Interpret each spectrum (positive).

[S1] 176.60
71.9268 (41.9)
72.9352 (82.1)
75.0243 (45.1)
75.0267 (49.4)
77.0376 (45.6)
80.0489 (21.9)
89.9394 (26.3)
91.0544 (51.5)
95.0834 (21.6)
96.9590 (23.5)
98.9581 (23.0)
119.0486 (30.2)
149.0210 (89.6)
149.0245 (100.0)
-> Unassigned. tR 5.4 min.

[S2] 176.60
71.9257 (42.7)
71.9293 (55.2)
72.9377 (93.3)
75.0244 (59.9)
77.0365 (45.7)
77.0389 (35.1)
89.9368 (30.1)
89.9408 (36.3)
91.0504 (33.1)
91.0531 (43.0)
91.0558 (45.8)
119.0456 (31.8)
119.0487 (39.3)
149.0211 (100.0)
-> No confident match or formula. tR 5.5 min.

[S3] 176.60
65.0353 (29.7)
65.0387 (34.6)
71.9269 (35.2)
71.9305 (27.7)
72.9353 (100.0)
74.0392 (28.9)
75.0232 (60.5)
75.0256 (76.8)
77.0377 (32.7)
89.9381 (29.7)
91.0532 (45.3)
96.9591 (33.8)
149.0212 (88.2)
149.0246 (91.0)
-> Unknown. tR 5.2 min.

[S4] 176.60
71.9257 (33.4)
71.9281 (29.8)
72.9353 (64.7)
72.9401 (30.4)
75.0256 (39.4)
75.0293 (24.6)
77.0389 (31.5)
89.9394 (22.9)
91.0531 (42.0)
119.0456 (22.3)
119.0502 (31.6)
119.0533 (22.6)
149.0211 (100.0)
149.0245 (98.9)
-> Not annotated. tR 5.5 min.

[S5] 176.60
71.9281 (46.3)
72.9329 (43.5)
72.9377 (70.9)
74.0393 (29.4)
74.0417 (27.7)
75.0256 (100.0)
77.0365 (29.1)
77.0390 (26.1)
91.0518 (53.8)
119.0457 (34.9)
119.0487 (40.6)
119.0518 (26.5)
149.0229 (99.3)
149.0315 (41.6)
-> Not annotated. tR 5.2 min.

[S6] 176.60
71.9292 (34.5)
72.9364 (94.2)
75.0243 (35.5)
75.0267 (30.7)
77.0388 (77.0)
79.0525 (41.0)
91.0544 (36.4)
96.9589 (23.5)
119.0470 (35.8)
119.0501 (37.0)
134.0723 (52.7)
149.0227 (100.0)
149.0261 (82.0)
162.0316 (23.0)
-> Unassigned. tR 5.6 min.

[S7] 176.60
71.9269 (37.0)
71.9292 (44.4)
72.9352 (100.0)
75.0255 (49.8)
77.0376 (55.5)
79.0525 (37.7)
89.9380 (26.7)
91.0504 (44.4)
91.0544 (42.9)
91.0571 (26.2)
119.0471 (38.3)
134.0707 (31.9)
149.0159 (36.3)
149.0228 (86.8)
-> Unknown. tR 5.6 min.

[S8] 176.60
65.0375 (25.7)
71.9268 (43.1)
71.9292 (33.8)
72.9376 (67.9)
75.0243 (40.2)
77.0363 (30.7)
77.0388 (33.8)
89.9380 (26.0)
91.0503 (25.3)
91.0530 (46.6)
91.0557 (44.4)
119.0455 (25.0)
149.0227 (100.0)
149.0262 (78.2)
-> No confident match or formula. tR 5.4 min.

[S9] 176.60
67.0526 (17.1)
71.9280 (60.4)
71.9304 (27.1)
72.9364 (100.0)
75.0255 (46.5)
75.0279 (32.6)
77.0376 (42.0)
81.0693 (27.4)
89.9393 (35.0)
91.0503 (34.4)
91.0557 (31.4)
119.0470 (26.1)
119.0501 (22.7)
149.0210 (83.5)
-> Not annotated. tR 5.3 min.

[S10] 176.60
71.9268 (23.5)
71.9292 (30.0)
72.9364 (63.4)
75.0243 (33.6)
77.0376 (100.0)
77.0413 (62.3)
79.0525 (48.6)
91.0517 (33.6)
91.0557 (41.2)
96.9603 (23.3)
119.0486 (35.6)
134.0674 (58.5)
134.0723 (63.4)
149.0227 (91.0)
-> No confident match or formula. tR 5.6 min.

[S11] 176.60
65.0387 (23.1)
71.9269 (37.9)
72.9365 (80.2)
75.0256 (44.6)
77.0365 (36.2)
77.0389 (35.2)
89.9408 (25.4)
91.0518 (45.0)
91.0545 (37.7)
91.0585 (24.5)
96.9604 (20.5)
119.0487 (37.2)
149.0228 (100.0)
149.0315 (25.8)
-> Not annotated. tR 5.4 min.

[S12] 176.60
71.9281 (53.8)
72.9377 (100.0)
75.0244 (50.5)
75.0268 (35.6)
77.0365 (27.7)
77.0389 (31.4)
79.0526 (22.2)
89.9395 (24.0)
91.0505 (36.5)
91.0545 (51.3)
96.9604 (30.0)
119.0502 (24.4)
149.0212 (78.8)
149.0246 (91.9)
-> Not annotated. tR 5.6 min.

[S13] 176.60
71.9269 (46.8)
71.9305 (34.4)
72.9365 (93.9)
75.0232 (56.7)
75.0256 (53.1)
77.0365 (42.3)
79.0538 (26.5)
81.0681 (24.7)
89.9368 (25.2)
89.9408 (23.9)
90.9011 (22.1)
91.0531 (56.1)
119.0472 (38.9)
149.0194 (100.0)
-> Unassigned. tR 5.4 min.

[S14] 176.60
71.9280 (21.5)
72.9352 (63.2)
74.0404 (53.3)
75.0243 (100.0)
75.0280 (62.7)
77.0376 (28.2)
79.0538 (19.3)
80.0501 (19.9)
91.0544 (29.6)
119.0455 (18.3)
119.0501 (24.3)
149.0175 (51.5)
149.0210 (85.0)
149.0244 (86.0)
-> Unassigned. tR 5.1 min.

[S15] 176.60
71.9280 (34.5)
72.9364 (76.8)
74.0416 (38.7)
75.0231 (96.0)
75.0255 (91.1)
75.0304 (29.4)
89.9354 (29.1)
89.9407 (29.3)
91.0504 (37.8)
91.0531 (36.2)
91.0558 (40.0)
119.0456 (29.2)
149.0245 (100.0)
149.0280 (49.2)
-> No confident match or formula. tR 5.2 min.

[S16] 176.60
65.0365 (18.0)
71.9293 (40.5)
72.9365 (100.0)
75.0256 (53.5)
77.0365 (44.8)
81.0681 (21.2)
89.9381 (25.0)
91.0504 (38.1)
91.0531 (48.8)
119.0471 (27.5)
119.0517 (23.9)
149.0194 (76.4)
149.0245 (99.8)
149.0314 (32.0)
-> Unknown. tR 5.3 min.

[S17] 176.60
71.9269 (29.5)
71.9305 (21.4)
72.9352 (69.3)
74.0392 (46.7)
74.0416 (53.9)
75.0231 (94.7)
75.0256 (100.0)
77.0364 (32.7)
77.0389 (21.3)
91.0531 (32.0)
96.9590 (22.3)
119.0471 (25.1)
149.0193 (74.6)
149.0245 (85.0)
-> Not annotated. tR 5.1 min.

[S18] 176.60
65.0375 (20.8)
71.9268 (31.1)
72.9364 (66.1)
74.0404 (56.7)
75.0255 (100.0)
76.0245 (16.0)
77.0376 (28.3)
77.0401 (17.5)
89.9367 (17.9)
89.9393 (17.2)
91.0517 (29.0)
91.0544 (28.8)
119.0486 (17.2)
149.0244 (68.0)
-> Unknown. tR 5.1 min.

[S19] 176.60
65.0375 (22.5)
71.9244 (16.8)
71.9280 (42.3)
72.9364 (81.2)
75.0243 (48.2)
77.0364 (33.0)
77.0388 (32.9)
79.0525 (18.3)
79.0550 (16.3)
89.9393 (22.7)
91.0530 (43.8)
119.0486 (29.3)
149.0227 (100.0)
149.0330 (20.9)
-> Unknown. tR 5.5 min.

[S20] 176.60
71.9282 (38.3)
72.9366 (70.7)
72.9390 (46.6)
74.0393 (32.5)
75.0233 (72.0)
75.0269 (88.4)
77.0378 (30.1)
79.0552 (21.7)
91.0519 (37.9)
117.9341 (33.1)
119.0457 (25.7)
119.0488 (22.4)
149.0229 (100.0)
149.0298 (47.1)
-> Not annotated. tR 5.2 min.

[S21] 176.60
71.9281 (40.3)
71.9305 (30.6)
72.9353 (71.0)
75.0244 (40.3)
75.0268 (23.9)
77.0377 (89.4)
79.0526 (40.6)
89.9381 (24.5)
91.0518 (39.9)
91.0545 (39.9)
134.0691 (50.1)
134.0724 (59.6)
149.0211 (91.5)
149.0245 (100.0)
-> Unknown. tR 5.7 min.

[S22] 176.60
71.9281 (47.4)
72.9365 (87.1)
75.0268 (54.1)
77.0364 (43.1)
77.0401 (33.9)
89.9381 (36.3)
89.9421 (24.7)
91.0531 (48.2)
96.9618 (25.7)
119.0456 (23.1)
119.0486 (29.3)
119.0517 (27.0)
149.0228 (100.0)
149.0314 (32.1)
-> Unknown. tR 5.4 min.

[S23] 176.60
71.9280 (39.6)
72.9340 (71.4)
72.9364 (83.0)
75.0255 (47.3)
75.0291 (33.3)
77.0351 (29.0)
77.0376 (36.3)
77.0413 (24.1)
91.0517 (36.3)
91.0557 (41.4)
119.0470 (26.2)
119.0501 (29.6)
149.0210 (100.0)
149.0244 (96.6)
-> No annotation. tR 5.3 min.

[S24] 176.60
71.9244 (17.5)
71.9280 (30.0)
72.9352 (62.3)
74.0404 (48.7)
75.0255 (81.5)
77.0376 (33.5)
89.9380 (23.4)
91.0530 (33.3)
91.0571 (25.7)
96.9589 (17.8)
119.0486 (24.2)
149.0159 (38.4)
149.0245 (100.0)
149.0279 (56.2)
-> Unassigned. tR 5.2 min.

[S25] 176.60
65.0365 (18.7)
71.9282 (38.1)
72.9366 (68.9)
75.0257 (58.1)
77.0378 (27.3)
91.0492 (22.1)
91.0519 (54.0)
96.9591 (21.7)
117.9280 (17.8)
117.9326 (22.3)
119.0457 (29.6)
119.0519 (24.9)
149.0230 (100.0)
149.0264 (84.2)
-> No confident match or formula. tR 5.4 min.

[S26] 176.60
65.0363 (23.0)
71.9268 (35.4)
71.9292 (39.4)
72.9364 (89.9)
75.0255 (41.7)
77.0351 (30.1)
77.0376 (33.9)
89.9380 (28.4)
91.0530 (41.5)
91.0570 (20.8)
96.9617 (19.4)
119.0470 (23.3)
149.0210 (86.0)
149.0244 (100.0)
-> Unknown. tR 5.3 min.

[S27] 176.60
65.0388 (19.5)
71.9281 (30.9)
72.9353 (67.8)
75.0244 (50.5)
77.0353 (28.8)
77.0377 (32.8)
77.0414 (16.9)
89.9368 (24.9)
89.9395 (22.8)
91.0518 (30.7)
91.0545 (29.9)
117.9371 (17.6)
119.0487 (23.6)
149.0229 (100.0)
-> No confident match or formula. tR 5.4 min.

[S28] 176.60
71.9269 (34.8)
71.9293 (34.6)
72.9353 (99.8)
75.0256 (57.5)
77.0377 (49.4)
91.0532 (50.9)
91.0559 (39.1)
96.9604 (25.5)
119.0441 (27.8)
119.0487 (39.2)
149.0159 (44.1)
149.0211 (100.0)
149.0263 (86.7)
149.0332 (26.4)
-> Not annotated. tR 5.5 min.

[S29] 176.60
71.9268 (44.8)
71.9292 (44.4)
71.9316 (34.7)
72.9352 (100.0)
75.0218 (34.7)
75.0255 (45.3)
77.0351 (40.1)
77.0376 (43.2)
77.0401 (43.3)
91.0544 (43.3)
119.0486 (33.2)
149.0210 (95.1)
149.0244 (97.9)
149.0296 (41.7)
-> Unassigned. tR 5.6 min.

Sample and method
Organism listed for the study: Water
Sample: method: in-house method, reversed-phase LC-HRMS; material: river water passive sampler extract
